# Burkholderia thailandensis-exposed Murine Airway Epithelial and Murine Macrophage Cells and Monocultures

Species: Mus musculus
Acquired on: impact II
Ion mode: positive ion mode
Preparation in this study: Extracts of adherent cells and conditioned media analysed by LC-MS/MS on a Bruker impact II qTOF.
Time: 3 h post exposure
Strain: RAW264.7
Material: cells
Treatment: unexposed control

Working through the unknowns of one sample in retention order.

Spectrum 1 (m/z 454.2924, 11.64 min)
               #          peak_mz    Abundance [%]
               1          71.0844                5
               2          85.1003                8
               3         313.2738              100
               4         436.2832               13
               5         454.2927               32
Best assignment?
Ion formula C21H45NO7P+; adduct and structure open.

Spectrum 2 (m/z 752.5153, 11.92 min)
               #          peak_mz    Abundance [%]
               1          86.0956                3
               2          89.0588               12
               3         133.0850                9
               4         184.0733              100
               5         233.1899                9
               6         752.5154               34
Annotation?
Low-mass fragments fit 133.0850 C6H13O3+, 89.0588 C4H9O2+. No confident formula. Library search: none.

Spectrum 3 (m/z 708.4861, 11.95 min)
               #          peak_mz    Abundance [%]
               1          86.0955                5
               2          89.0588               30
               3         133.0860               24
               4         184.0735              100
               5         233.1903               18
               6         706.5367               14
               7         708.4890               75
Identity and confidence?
Low-mass fragments fit 89.0588 C4H9O2+, 86.0955 C5H12N+. No confident formula. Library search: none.

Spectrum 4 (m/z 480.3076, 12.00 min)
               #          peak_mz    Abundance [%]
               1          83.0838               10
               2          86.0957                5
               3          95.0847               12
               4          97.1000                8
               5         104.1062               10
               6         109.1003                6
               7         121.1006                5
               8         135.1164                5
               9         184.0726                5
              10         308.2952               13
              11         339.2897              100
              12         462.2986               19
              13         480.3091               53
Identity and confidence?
Low-mass fragments fit 135.1164 C10H15+, 121.1006 C9H13+, 109.1003 C8H13+, 104.1062 C5H14NO+, 97.1000 C7H13+, 95.0847 C7H11+. Tentative formulas, best first: C28H43NNaO4+ 0.11. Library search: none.

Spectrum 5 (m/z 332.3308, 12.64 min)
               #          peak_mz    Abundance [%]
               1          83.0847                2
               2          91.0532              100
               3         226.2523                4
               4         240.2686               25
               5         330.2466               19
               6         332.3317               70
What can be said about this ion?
Low-mass fragments fit 91.0532 C7H7+. Tentative formulas, best first: C23H42N+ 0.49. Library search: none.

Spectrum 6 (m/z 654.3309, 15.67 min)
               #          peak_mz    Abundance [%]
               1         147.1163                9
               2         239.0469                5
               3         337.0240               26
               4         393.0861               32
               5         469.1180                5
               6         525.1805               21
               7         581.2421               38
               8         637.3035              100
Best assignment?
Best ion formula, uncertain: C33H54NO8P2+.

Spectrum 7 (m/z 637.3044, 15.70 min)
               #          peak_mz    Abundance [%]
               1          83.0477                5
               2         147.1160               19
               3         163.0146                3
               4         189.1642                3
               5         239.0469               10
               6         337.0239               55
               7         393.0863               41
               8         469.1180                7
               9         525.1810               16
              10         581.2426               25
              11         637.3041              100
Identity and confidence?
Best ion formula, uncertain: C33H51O8P2+. Another ion of the same compound would help confirm this.

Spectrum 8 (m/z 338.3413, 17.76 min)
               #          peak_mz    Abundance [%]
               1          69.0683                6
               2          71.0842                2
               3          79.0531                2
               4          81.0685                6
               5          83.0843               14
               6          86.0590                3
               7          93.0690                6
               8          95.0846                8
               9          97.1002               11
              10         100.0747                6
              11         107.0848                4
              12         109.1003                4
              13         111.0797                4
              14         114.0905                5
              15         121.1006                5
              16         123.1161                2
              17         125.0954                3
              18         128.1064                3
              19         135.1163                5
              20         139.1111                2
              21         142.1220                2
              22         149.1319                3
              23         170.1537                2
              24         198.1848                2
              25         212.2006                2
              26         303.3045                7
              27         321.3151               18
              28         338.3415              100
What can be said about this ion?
Low-mass fragments fit 142.1220 C8H16NO+, 139.1111 C9H15O+, 135.1163 C10H15+, 128.1064 C7H14NO+, 125.0954 C8H13O+, 123.1161 C9H15+, 121.1006 C9H13+, 114.0905 C6H12NO+, 111.0797 C7H11O+, 109.1003 C8H13+, 107.0848 C8H11+, 100.0747 C5H10NO+, 97.1002 C7H13+, 95.0846 C7H11+, 93.0690 C7H9+, 86.0590 C4H8NO+, 83.0843 C6H11+, 79.0531 C6H7+. No confident formula. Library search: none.

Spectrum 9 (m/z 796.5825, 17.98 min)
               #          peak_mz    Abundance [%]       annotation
               1          86.0951                3
               2         113.1313                3
               3         149.0229               21        C8H5O3+
               4         184.0729              100
               5         391.2837               12     C27H37NO+•
               6         794.6044                4
               7         796.5842               13      precursor
What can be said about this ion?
Best ion formula, uncertain: C45H83NO8P+. Likely class: Glycerophospholipids. This scan alone may not settle the call. (p = 0.84)

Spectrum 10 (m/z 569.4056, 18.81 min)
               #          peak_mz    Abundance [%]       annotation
               1          83.0841                2
               2         133.0641               28         C9H9O+
               3         135.0798               77        C9H11O+
               4         165.0371               21
               5         179.0527               12
               6         351.2350              100    C18H39O2S2+
What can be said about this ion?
Best ion formula, uncertain: C33H61O3S2+. (p = 0.65).
Candidates for C33H60O3S2 [M+H]+, with the chance of each: 14% Cc1cc(CSCCCCCCCCCCCCO)cc(CSCCCCCCCCCCCCO)c1O (in silico) | 86% not listed

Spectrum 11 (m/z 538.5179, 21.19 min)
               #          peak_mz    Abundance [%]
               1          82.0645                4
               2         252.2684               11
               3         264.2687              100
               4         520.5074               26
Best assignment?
Best ion formula, uncertain: C34H68NO3+. This spectrum alone may not be enough to confirm it.

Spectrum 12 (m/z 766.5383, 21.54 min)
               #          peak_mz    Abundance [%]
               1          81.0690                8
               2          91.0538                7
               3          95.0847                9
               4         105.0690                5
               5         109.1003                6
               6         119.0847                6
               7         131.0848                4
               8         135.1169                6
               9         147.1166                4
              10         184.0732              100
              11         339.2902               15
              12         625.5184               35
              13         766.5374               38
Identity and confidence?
Ion formula C43H77NO8P+; adduct and structure open.

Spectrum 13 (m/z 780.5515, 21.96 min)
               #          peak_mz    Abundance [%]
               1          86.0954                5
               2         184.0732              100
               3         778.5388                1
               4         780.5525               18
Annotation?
Best ion formula, uncertain: C44H79NO8P+.

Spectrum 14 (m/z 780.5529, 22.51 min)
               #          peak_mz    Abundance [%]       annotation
               1          86.0955                7        C5H12N+
               2         116.1427                3
               3         184.0736              100
               4         599.5014                1
               5         780.5547               18      precursor
What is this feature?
Likely the lipid PC 36:5 (C44H78NO8P, [M+H]+). (p = 0.82)

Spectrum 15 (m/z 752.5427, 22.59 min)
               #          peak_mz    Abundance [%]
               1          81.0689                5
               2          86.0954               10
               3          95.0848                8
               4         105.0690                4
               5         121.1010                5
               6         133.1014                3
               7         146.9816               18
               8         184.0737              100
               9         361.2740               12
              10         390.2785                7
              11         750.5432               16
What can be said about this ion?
Low-mass fragments fit 95.0848 C7H11+, 86.0954 C5H12N+, 81.0689 C6H9+. No confident formula. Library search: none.
